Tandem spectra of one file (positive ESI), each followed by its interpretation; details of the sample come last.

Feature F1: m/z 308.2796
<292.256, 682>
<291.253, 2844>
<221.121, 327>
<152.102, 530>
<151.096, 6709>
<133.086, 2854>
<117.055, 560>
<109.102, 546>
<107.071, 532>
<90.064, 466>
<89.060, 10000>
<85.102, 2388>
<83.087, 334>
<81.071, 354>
Neutral losses: NH3 to 291.253. Peaks explained: 291.253 C16H35O4+, 151.096 C6H15O4+. Tentatively 2-[2-(2-decoxyethoxy)ethoxy]ethanol, CCCCCCCCCCOCCOCCOCCO or a related isomer (C16H34O4, [M+NH4]+). Likely class: Organooxygen compounds. Estimated probability 0.55. It comes off at 317 s.
Possible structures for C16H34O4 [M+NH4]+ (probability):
2-[2-(2-decoxyethoxy)ethoxy]ethanol, CCCCCCCCCCOCCOCCOCCO, p=0.55
2-[2-[2-(8-methylnonoxy)ethoxy]ethoxy]ethanol, CC(C)CCCCCCCOCCOCCOCCO, p=0.11
other, p=0.34

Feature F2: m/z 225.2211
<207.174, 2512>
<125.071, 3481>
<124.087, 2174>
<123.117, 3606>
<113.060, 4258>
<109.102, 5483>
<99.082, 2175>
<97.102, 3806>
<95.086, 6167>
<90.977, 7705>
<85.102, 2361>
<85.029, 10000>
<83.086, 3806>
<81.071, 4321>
Fragments: 109.102 C8H13+, 97.102 C7H13+, 95.086 C7H11+, 85.102 C6H13+, 83.086 C6H11+, 81.071 C6H9+. Likely formula C15H28O ([M+H]+, ion C15H29O+). It comes off at 317 s.

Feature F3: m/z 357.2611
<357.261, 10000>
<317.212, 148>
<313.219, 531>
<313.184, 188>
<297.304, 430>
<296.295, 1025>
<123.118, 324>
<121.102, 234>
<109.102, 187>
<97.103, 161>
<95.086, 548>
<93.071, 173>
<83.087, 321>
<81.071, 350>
Ion formula probably C18H38NaO5+. Another ion of the same compound would help confirm this. It comes off at 317 s.

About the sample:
Listed for the study as a whole: Homo sapiens, environmental samples
Acquired on: Orbitrap (Q-Exactive)
Study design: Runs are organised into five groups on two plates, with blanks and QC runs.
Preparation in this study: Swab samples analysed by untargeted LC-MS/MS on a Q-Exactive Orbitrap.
Sample metadata: material: swab
